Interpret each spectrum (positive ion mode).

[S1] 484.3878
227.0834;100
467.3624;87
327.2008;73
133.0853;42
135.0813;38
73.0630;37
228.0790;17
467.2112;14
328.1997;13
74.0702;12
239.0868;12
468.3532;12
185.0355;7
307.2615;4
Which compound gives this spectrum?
The ion is C24H54NO8+. This scan alone may not settle the call. tR 10.3 min.

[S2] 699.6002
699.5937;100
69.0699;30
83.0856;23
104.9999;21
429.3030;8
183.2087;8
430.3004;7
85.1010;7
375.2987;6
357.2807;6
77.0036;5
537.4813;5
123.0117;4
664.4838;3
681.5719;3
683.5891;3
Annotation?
By mass alone: 85.1010 C6H13+, 83.0856 C6H11+, 69.0699 C5H9+. tR 10.5 min.

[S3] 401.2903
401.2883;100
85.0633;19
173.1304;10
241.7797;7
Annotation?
Tentative composition C20H42NaO6+. Another ion of the same compound would help confirm this. tR 10.3 min.

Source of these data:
MS platform: 6560 Q-TOF LC/MS
Study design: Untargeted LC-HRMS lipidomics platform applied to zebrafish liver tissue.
Run type: pooled QC
Project: Lipidomics of zebrafish liver tissues
Accession: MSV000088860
